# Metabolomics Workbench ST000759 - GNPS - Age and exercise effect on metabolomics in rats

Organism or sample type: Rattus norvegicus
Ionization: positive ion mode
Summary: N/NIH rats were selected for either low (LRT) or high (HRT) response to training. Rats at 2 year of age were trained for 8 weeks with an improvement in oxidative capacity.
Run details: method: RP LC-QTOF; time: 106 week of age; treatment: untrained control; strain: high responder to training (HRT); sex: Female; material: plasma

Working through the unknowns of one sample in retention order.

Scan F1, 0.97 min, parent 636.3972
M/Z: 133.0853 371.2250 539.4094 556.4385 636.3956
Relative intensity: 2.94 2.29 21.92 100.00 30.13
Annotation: Ranked ion formulas (unconfirmed): C35H59NO7P+ 0.22. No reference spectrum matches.

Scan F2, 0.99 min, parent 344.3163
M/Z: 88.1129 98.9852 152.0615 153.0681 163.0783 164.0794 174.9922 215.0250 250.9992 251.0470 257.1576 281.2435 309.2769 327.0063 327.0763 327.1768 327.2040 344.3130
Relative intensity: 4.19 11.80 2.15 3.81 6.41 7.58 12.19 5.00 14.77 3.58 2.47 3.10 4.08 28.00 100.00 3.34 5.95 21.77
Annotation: Ion formula probably C20H42NO3+. Much of the strong signal is not assigned to this ion.

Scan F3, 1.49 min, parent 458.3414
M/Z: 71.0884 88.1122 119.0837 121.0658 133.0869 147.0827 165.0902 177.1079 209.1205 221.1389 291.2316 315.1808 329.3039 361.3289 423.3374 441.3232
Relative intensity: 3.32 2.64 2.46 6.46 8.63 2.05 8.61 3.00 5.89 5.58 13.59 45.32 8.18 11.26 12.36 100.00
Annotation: Fragments with one fitting formula: 133.0869 C6H13O3+, 121.0658 C8H9O+. No formula scored well. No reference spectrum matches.

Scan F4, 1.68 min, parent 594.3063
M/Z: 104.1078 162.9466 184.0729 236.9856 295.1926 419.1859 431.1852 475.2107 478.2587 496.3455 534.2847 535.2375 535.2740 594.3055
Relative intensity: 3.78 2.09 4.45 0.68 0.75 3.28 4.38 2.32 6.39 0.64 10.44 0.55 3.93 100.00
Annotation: Fragments with one fitting formula: 104.1078 C5H14NO+. Possible markers: 104.1078 (choline). Ranked ion formulas (unconfirmed): C29H49NNaO8S+ 0.10. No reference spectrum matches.

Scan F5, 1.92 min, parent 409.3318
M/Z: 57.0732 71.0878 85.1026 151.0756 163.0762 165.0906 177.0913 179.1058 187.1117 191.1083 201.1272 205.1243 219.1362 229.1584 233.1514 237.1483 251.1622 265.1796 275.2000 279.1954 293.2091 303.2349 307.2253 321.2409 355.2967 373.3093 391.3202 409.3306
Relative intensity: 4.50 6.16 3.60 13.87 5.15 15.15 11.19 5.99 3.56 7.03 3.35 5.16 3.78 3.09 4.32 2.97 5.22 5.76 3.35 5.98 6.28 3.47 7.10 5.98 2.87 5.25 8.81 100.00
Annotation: Ranked ion formulas (unconfirmed): C25H45O4+ 0.61. Top candidate: [M+H]+ of C25H44O4. If C25H45O4+: fragments: 391.3202 C25H43O3+, 373.3093 C25H41O2+, 279.1954 C17H27O3+, 265.1796 C16H25O3+, 237.1483 C14H21O3+, 201.1272 C14H17O+, 187.1117 C13H15O+, 177.0913 C11H13O2+, 165.0906 C10H13O2+, 163.0762 C10H11O2+, 151.0756 C9H11O2+. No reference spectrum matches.

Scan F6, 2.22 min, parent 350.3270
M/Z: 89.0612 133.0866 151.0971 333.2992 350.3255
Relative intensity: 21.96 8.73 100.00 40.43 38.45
label: - - [C6H15O4+] [C19H41O4+] [precursor]
Annotation: [M+NH4]+ of C19H40O4; a weak lead is 2-[2-(2-tridecoxyethoxy)ethoxy]ethanol, CCCCCCCCCCCCCOCCOCCOCCO or something close to it. Class: Organooxygen compounds.
Ranked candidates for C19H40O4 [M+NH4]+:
2-[2-(2-tridecoxyethoxy)ethoxy]ethanol, CCCCCCCCCCCCCOCCOCCOCCO: 0.51
not listed: 0.49

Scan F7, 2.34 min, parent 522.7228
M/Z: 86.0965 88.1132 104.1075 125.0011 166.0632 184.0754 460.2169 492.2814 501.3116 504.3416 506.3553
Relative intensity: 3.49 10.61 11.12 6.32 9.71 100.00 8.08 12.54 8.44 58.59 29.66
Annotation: Fragments with one fitting formula: 104.1075 C5H14NO+, 88.1132 C5H14N+. No formula scored well. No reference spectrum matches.

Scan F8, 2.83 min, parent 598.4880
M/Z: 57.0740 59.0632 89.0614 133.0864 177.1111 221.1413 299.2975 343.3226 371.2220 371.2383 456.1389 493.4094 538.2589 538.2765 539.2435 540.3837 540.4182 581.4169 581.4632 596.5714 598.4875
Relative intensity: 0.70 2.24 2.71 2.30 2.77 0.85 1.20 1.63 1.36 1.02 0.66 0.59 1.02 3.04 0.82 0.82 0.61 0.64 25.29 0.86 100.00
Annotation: Neutral losses: NH3 to 581.4632. Fragments with one fitting formula: 133.0864 C6H13O3+. No formula scored well. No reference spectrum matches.

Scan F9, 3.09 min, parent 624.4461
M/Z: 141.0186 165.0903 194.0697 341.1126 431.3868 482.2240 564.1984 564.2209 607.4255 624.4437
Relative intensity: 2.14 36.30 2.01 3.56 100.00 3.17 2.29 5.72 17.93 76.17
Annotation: Neutral losses: NH3 to 607.4255. Ranked ion formulas (unconfirmed): C35H62NO8+ 0.29. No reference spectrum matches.

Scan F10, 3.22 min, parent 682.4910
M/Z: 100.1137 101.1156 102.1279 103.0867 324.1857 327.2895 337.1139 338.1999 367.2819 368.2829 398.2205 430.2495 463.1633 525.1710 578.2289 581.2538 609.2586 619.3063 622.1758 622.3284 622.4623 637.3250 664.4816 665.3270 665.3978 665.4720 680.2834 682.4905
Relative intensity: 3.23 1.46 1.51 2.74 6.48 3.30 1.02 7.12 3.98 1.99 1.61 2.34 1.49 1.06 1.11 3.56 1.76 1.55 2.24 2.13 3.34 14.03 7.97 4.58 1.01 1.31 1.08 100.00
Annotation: Fragments with one fitting formula: 103.0867 C4H11N2O+, 102.1279 C6H16N+. No formula scored well. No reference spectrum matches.

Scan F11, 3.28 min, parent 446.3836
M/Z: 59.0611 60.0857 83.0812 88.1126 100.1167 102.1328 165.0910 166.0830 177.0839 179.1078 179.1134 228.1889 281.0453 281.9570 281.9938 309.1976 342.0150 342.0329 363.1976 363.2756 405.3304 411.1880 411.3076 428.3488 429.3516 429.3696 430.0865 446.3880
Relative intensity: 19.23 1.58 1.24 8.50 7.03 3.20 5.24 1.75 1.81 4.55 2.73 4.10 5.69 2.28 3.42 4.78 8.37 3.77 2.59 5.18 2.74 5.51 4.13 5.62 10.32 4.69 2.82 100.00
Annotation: Fragments with one fitting formula: 88.1126 C5H14N+, 59.0611 C2H7N2+. No formula scored well. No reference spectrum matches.

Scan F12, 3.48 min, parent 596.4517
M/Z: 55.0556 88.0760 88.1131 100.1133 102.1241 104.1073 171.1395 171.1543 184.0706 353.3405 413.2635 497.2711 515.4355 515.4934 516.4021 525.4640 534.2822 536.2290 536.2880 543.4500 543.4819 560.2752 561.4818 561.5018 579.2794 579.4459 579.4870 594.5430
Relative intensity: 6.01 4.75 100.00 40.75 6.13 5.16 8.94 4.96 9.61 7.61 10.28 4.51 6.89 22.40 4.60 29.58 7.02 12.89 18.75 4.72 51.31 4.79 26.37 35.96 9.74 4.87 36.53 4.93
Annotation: Fragments with one fitting formula: 104.1073 C5H14NO+, 100.1133 C6H14N+, 88.1131 C5H14N+. No formula scored well. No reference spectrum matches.

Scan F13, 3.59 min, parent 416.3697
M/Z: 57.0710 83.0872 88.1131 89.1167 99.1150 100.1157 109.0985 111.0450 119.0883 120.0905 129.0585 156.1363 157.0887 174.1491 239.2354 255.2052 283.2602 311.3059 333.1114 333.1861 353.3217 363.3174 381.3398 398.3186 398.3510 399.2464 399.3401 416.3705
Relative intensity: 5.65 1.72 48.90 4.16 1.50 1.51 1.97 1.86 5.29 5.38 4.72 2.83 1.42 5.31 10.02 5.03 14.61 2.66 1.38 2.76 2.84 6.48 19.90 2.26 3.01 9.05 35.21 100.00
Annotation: Fragments with one fitting formula: 88.1131 C5H14N+, 57.0710 C4H9+. No formula scored well. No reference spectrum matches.

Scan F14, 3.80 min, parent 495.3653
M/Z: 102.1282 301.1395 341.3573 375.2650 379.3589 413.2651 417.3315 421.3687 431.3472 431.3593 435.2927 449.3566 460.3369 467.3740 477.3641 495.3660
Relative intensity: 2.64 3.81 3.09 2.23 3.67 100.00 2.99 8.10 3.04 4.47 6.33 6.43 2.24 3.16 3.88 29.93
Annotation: Composition C29H51O6+; not identified further. This ion alone may not settle the call. Much of the strong signal is not assigned to this ion.

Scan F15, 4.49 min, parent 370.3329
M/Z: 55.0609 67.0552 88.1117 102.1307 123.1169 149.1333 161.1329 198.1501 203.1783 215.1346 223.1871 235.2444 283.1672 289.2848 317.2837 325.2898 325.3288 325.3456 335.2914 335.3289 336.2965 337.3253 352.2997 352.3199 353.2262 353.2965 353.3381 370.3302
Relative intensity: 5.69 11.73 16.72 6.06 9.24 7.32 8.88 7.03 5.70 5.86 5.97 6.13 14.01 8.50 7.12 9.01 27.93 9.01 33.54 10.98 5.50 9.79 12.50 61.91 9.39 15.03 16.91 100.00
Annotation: Fragments with one fitting formula: 161.1329 C12H17+, 149.1333 C11H17+, 123.1169 C9H15+, 88.1117 C5H14N+, 67.0552 C5H7+. No formula scored well. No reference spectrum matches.
